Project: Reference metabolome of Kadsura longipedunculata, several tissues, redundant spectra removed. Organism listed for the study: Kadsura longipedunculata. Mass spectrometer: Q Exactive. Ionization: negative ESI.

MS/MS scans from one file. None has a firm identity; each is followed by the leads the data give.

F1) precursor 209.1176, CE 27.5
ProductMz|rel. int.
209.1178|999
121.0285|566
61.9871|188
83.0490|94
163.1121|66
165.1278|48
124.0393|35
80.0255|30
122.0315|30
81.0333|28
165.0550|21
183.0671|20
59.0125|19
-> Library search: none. No confident formula. Losses from the precursor: CH2O2 to 163.1121. By mass alone: 80.0255 C3H2N3-.

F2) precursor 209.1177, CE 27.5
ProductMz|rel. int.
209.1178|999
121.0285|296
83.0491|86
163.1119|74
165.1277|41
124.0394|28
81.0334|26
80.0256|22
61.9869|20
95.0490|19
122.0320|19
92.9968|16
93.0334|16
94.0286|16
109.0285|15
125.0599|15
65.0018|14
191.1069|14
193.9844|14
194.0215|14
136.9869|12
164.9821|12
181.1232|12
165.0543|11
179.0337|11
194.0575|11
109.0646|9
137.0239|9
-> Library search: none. No confident formula. Losses from the precursor: CO2 to 165.1277, CH2O2 to 163.1119. By mass alone: 80.0256 C3H2N3-.

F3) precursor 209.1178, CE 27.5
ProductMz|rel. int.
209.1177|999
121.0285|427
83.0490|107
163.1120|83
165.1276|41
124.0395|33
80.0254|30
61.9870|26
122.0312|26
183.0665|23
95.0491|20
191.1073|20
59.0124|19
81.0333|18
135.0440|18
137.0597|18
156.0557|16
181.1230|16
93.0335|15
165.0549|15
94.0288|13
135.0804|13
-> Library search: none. No confident formula. Losses from the precursor: CH2O2 to 163.1120.

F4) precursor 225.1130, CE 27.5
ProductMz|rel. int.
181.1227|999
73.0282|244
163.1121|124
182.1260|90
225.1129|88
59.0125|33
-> Best ion formula, uncertain: C12H17O4-. The call may need more than this one scan. Estimated probability 0.76.
Fragment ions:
225.1129 precursor
181.1227 C11H17O2- loss of CO2
163.1121 C11H15O- loss of CH2O3

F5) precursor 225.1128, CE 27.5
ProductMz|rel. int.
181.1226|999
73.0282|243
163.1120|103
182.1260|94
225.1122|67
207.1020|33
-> Best ion formula, uncertain: C12H17O4-. The call may need more than this one scan. Estimated probability 0.75.
Fragment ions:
225.1122 precursor
181.1226 C11H17O2- loss of CO2
163.1120 C11H15O- loss of CH2O3

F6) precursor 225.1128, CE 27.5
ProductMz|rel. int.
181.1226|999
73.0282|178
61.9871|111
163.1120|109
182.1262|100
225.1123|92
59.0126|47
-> Best ion formula, uncertain: C12H17O4-. The call may need more than this one scan. Estimated probability 0.73.
Fragment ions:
225.1123 precursor
181.1226 C11H17O2- loss of CO2
163.1120 C11H15O- loss of CH2O3

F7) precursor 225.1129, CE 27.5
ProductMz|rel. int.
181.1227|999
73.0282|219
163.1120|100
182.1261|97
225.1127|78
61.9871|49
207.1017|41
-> Best ion formula, uncertain: C12H17O4-. The call may need more than this one scan. Estimated probability 0.76.
Fragment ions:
225.1127 precursor
207.1017 C12H15O3- loss of H2O
181.1227 C11H17O2- loss of CO2
163.1120 C11H15O- loss of CH2O3

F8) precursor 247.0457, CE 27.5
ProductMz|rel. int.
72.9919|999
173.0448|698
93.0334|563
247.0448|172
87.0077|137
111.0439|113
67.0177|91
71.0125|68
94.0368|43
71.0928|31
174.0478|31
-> The ion is C9H11O8-.

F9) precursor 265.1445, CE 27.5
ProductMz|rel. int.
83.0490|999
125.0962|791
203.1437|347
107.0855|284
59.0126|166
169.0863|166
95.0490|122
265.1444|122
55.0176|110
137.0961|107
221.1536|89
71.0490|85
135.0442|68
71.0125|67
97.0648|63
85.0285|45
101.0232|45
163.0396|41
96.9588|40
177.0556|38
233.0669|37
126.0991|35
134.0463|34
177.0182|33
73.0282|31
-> The ion is C15H21O4-.

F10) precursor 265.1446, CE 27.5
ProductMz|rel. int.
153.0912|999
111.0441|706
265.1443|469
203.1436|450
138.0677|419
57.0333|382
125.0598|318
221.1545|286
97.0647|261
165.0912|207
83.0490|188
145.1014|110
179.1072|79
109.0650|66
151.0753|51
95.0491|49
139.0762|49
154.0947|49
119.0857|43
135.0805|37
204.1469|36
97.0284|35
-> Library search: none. No confident formula. Losses from the precursor: CO2 to 221.1545.

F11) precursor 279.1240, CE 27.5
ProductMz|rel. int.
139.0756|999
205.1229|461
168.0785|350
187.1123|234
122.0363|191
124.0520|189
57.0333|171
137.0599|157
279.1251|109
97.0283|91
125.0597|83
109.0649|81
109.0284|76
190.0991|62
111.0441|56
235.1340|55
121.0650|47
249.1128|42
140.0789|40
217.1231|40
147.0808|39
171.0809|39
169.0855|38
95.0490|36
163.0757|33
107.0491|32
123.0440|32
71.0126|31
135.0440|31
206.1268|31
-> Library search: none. No confident formula. Losses from the precursor: C2H2O3 to 205.1229. By mass alone: 124.0520 C5H6N3O-, 122.0363 C5H4N3O-.

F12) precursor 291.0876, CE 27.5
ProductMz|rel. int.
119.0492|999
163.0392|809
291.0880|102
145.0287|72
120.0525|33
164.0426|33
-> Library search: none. No confident formula.

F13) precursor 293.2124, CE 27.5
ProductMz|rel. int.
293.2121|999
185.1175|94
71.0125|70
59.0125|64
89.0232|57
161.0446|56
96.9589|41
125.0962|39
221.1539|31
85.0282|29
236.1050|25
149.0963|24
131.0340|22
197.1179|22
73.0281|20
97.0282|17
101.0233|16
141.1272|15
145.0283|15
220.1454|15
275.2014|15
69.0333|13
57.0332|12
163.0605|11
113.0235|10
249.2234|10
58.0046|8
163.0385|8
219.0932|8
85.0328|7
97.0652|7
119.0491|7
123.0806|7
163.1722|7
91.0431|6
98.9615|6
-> The ion is C18H29O3-.

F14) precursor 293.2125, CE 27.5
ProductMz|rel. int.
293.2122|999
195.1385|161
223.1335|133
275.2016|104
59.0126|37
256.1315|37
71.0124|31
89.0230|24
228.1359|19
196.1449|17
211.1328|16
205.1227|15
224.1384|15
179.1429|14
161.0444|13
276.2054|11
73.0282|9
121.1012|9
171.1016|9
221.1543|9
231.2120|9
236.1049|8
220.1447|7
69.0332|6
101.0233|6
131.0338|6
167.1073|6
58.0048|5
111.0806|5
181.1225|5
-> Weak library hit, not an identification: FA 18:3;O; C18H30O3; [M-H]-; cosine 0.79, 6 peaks. Tentative formulas, best first: C18H29O3- (score 0.91, explains 43%). Under C18H29O3-: fragment formulas: 275.2016 C18H27O2-, 231.2120 C17H27-, 223.1335 C13H19O3-, 221.1543 C14H21O2-, 205.1227 C13H17O2-, 195.1385 C12H19O2-. Losses from the precursor: H2O to 275.2016.

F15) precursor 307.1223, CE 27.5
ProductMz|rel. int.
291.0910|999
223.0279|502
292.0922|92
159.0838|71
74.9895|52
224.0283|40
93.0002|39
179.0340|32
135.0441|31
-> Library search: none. Tentative formulas, best first: C13H23O6S- (score 0.11, explains 41%).

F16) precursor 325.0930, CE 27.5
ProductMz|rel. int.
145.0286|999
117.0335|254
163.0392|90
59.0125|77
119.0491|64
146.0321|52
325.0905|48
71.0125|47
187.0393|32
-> Best ion formula, uncertain: C15H17O8-. The call may need more than this one scan. Estimated probability 0.68.
Structure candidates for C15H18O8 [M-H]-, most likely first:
O=C(O)C(=Cc1ccccc1)OC1OC(CO)C(O)C(O)C1O (0.16)
none of these (0.84)
Fragment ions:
325.0905 precursor
163.0392 C9H7O3- loss of C6H10O5
145.0286 C9H5O2- loss of C6H12O6
